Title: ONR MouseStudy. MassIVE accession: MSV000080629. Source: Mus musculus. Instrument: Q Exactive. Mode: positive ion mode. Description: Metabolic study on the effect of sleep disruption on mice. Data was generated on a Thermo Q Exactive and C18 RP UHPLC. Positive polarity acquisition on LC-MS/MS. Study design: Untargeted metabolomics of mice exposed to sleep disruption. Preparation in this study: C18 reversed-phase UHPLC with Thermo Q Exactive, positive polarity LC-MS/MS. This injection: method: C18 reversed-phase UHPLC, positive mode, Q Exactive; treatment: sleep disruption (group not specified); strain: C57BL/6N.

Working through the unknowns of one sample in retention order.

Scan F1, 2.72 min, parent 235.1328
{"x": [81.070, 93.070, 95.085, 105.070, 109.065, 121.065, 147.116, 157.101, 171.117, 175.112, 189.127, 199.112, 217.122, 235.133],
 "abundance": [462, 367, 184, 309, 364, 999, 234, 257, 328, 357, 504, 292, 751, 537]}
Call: Neutral losses: H2O to 217.122, CH2O2 to 189.127, C2H4O2 to 175.112, CH2O2 + H2O to 171.117. By mass alone: 171.117 C13H15+, 157.101 C12H13+, 147.116 C11H15+, 105.070 C8H9+, 95.085 C7H11+, 93.070 C7H9+, 81.070 C6H9+.

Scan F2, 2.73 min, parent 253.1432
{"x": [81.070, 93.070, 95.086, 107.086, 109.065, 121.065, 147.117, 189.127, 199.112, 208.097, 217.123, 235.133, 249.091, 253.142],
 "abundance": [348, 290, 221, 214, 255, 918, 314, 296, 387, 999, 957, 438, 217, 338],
 "ion": ["C6H9+", "C7H9+", "C7H11+", "C8H11+", "C7H9O+", "C8H9O+", "C11H15+", "C13H17O+", "C14H15O+", "", "C14H17O2+", "C14H19O3+", "", "C14H21O4+ (precursor)"]}
Call: Ion formula C14H21O4+; adduct and structure open.

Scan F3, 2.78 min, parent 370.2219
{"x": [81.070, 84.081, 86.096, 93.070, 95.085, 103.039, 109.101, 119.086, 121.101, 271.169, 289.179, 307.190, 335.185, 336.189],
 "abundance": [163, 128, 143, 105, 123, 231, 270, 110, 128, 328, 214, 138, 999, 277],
 "ion": ["C6H9+", "C5H10N+", "C5H12N+", "C7H9+", "C7H11+", "C4H7O3+", "C8H13+", "C9H11+", "", "C18H23O2+", "C18H25O3+", "C18H27O4+", "C19H27O5+", ""]}
Call: Best ion formula, uncertain: C19H32NO6+. A better scan would help confirm this.
